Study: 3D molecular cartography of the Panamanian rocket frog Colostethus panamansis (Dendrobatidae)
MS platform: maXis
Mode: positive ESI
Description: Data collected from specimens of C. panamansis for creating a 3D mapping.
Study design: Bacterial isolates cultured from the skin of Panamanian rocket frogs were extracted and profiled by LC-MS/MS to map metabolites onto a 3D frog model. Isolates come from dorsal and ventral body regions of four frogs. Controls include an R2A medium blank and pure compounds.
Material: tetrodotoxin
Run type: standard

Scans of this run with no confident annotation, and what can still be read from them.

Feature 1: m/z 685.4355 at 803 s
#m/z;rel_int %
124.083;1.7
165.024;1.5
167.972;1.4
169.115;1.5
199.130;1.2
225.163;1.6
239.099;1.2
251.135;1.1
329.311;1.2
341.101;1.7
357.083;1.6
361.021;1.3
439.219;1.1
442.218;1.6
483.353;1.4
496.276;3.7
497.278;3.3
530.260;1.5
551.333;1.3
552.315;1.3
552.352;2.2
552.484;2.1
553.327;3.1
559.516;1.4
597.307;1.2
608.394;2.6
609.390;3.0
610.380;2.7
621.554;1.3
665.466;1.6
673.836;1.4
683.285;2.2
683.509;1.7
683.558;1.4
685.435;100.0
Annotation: Best ion formula, uncertain: C42H63NaO4P+. Another ion of the same compound would help confirm this.

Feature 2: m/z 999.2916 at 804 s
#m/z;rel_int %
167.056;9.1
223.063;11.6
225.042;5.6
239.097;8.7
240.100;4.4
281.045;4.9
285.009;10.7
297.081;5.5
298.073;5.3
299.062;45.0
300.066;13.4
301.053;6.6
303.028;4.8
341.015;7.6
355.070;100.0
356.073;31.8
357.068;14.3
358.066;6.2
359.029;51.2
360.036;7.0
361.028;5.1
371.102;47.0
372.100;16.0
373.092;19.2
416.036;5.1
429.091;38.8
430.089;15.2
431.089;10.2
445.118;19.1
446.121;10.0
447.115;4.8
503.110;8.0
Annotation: Reads as siloxane background ion.

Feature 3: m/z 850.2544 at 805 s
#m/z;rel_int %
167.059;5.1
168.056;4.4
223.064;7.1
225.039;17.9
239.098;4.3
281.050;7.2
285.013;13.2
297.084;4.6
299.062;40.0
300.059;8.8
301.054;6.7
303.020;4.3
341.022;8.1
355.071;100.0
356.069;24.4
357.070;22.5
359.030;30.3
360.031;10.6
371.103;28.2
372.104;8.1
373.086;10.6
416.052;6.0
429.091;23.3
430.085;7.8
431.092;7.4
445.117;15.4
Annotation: Reads as siloxane background ion.

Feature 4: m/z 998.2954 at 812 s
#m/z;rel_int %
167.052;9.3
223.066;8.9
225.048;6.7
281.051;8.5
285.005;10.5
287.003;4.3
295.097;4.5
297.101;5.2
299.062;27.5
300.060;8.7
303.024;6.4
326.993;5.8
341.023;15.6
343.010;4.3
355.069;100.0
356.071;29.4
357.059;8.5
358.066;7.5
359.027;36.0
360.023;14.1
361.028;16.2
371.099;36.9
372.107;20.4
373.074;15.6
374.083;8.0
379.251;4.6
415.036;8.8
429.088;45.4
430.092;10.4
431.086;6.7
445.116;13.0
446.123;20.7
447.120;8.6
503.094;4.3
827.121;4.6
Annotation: Reads as siloxane background ion.

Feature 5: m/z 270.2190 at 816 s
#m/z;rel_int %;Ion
113.099;5.1;
126.094;17.1;
134.110;6.9;
140.107;29.7;C8H14NO+
142.112;5.3;
167.058;9.0;
167.116;11.0;C9H15N2O+
168.103;48.1;C9H14NO2+
169.086;10.7;
169.110;8.5;
179.117;9.1;
183.146;7.0;
184.208;5.4;C12H26N+ loss of C2H2N2O2
196.148;8.1;
198.155;7.7;
203.124;5.8;
207.149;29.9;C12H19N2O+ loss of C2H9NO
208.077;6.2;
210.112;8.9;
224.125;10.1;
225.125;9.8;
225.158;100.0;C12H21N2O2+ loss of C2H7N
226.143;39.6;
226.243;6.0;
Annotation: Best ion formula, uncertain: C14H28N3O2+.

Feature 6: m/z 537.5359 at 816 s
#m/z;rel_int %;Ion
132.983;4.2;
254.250;7.4;C16H32NO+
281.292;20.0;
282.280;100.0;C18H36NO+
283.033;4.9;
283.285;13.8;
284.283;4.1;
299.301;22.2;
399.273;4.0;
Annotation: Likely formula C34H68N2O2 ([M+H]+, ion C34H69N2O2+). Class: Fatty Acyls.
Chance of each structure for C34H68N2O2 [M+H]+: N-[2-(hexadecanoylamino)ethyl]hexadecanamide, CCCCCCCCCCCCCCCC(=O)NCCNC(=O)CCCCCCCCCCCCCCC, p=0.52 | something else, p=0.48

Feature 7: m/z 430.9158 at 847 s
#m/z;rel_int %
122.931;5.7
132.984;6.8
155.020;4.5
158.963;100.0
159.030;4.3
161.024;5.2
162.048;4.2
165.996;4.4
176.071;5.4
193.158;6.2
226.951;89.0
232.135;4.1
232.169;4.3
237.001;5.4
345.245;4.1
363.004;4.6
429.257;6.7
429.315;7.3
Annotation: Reads as inorganic or metal-containing ion.

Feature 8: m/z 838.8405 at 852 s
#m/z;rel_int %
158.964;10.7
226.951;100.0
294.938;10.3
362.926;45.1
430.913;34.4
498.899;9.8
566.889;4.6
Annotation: Reads as salt cluster ion (C12H8O20F6Na11+).

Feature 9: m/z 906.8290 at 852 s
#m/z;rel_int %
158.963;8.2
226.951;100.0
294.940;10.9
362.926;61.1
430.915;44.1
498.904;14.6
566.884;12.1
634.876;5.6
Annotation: Reads as salt cluster ion (C13H13O26Na14+).

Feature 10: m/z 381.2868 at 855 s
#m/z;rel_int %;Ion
112.074;3.5;
126.092;7.4;C7H12NO+
157.132;5.6;
168.101;3.0;C9H14NO2+
176.066;3.6;
178.085;5.1;C10H12NO2+
180.102;11.4;C10H14NO2+
206.083;4.5;C11H12NO3+
206.113;9.9;
207.122;2.9;C10H15N4O+
225.162;11.8;
234.111;26.4;
235.115;8.2;
235.146;3.2;C13H19N2O2+
236.126;7.0;C13H18NO3+
263.138;5.5;
263.171;4.8;
265.149;7.8;
279.167;12.0;C15H23N2O3+
280.173;3.9;
291.170;57.2;
292.179;7.9;
293.181;3.4;
306.215;3.6;C17H28N3O2+ loss of C3H9NO
308.197;3.6;C16H26N3O3+ loss of C4H11N
318.211;3.0;
320.200;5.2;
322.209;3.5;C17H28N3O3+ loss of C3H9N
336.228;69.9;C18H30N3O3+ loss of C2H7N
337.235;10.7;
381.285;100.0;precursor
Annotation: Likely formula C20H36N4O3 ([M+H]+, ion C20H37N4O3+).

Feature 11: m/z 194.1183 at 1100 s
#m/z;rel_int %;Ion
105.067;6.2;
107.050;66.8;C7H7O+ loss of C4H9NO
108.052;11.2;
134.993;4.3;
135.044;100.0;C8H7O2+ loss of C3H9N
136.048;5.9;
171.013;7.8;
194.118;6.1;precursor
Annotation: Composition C11H16NO2+; not identified further. A better scan would help confirm this.
Chance of each structure: (4-carboxyphenyl)methyl-trimethylazanium, C[N+](C)(C)Cc1ccc(C(=O)O)cc1 as [M]+, p=0.13 | 2-phenyl-2-(trimethylazaniumyl)acetate, C[N+](C)(C)C(C(=O)[O-])c1ccccc1 as [M+H]+, p=0.03 | C[N+](C)(C)CC(=O)c1ccc(O)cc1 as [M]+ (in silico), p=0.03 | something else, p=0.81

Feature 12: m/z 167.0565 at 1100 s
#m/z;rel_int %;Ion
110.094;5.5;
113.992;5.8;
115.003;18.3;C4H3O4+ loss of CH8O2
120.088;5.4;
124.082;11.1;
126.056;5.3;
133.014;43.2;C4H5O5+ loss of CH6O
134.012;16.6;
135.010;12.9;
149.050;5.6;
149.079;7.1;
151.025;100.0;C4H7O6+ loss of CH4
151.064;4.9;
152.026;20.3;
153.025;16.4;
167.057;14.0;
Annotation: Likely formula C5H10O6 ([M+H]+, ion C5H11O6+). A better scan would help confirm this.

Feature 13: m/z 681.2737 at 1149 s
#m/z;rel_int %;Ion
115.076;6.6;C6H11O2+
125.061;6.6;C7H9O2+
135.119;3.7;
145.004;3.1;
150.085;4.6;
172.071;3.1;
182.126;2.8;
206.988;3.4;C7H4NaO6+
221.111;3.3;
239.145;5.0;C17H19O+
251.127;2.9;
251.227;2.8;
263.132;3.1;
270.244;2.7;
275.141;4.9;
282.104;3.6;
299.229;3.1;
306.094;3.3;
333.197;2.9;
337.230;4.5;
341.210;3.1;
351.219;2.8;C20H31O5+
353.077;3.2;
365.201;2.9;
590.250;2.8;
591.272;20.4;C29H44NaO11+ loss of C2H2O4
591.315;7.9;
592.293;6.0;
592.402;2.9;
593.407;3.3;
635.179;2.9;
635.263;9.2;C30H44NaO13+ loss of CH2O2
636.382;3.8;
678.388;3.0;
679.401;3.1;
681.274;100.0;precursor
Annotation: Best ion formula, uncertain: C31H46NaO15+.

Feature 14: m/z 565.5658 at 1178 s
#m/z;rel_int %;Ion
96.992;5.0;
97.078;4.9;
130.075;7.5;
135.042;5.0;
140.072;5.3;C7H10NO2+
151.121;6.8;
152.148;5.3;
153.128;5.3;C10H17O+
163.152;5.1;
174.090;6.5;
179.066;5.7;
249.106;6.1;
279.097;5.0;
281.295;23.0;C18H37N2+
282.280;100.0;C18H36NO+
283.281;22.6;
290.002;5.1;
299.301;12.3;
309.324;17.8;C20H41N2+
310.169;10.5;
310.259;6.3;
310.309;82.3;C20H40NO+
311.315;37.8;
323.150;7.1;
327.263;5.2;
327.344;18.0;
340.114;5.3;
365.224;5.5;
391.132;5.8;
437.053;8.3;
453.216;5.1;
477.210;11.6;
477.246;9.2;
516.056;5.5;
519.177;5.4;
519.247;6.0;
Annotation: [M+H]+ of C36H72N2O2; a weak lead is N-[2-(hexadecanoylamino)ethyl]octadecanamide, CCCCCCCCCCCCCCCCCC(=O)NCCNC(=O)CCCCCCCCCCCCCCC or something close to it. A better scan would help confirm this.
Chance of each structure for C36H72N2O2 [M+H]+: N-[2-(hexadecanoylamino)ethyl]octadecanamide, CCCCCCCCCCCCCCCCCC(=O)NCCNC(=O)CCCCCCCCCCCCCCC, p=0.68 | something else, p=0.32

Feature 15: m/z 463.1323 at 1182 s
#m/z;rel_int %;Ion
115.070;8.1;
123.082;5.6;
123.117;6.0;C9H15+
135.088;8.8;
167.054;11.0;
191.001;5.9;
199.134;8.2;C11H19O3+
207.030;16.8;
210.014;7.0;
211.020;6.9;
223.064;19.0;
225.044;65.6;
225.750;7.5;
226.043;17.7;
227.020;27.1;
228.024;6.2;
257.154;8.2;
267.003;15.6;
271.118;7.9;
281.058;9.2;
283.030;8.6;
286.009;6.8;
287.149;13.5;
299.061;100.0;
300.061;45.7;
301.053;10.2;
303.018;6.9;
350.209;7.1;
355.058;14.4;
361.267;6.5;
400.280;6.8;
404.240;6.2;
417.143;5.9;C22H20F3N2O3+ loss of CH2S
420.179;8.4;
461.119;7.7;
461.318;7.7;
Annotation: Best ion formula, uncertain: C23H22F3N2O3S+. A better scan would help confirm this.
